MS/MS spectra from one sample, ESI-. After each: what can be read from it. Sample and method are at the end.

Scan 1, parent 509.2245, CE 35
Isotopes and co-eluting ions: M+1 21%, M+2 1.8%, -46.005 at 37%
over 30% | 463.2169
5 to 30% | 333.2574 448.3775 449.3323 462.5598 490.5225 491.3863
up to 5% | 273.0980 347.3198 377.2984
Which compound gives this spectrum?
Ion formula C22H37O13-; adduct and structure open. A better scan would help confirm this. Confidence 0.97. Retention 2474 s.
Peaks: 463.2169 = C21H35O11- loss of CH2O2

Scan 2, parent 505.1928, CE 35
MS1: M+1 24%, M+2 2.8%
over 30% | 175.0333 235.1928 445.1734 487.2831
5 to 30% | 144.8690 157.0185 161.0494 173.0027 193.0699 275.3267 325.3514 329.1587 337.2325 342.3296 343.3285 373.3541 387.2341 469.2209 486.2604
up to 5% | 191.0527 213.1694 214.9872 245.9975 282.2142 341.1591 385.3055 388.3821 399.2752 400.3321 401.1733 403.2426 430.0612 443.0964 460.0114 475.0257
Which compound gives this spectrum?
Tentative composition C22H33O13-. Much of the strong signal is not assigned to this ion. Retention 2474 s.

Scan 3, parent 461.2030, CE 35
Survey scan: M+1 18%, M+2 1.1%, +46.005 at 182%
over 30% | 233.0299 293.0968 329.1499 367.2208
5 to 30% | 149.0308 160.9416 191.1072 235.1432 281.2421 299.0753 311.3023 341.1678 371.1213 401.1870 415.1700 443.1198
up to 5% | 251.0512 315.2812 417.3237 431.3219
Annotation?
Tentative composition C21H33O11-. A better scan would help confirm this. Much of the strong signal is not assigned to this ion. Retention 2475 s.

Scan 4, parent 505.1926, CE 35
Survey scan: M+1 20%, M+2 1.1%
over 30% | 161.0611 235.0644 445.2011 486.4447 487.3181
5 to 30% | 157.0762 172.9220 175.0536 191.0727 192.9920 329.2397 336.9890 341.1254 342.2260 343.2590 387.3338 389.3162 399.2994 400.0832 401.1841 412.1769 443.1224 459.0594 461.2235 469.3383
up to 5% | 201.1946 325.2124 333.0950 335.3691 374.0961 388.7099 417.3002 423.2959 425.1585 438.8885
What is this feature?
Tentative composition C22H33O13-. A better scan would help confirm this. Much of the strong signal is not assigned to this ion. Retention 2476 s.

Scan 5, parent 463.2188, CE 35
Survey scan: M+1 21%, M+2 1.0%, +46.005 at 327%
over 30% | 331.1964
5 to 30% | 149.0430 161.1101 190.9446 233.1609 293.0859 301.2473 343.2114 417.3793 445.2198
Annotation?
Tentative composition C21H35O11-. This ion alone may not settle the call. Retention 2476 s.

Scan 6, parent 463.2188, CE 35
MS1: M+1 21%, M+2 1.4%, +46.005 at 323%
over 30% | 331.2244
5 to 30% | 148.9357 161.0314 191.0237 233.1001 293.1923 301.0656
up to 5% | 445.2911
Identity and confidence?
Tentative composition C21H35O11-. This ion alone may not settle the call. Much of the strong signal is not assigned to this ion. Retention 2479 s.

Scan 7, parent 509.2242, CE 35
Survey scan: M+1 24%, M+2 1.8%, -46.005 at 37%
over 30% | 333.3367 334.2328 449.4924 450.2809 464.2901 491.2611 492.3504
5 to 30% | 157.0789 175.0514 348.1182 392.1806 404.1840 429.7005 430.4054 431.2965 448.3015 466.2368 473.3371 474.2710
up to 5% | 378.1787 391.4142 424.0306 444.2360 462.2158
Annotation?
Ion formula C22H37O13-; adduct and structure open. A better scan would help confirm this. Much of the strong signal is not assigned to this ion. Retention 2481 s.

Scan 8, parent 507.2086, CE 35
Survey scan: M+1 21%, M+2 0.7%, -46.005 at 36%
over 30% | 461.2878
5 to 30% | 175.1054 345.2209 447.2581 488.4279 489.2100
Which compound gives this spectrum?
Tentative composition C22H35O13-. A better scan would help confirm this. Much of the strong signal is not assigned to this ion. Retention 2483 s.

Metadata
Listed for the study as a whole: Petroselinum crispum, blank sample
Instrument: LTQ-FT (Thermo Fisher Scientific)
Run details: treatment: greenhouse grown, 34S labeled; cultivar: Paramount; organism: Petroselinum crispum; tissue: shoot
Title: LC-MS analysis of parsley
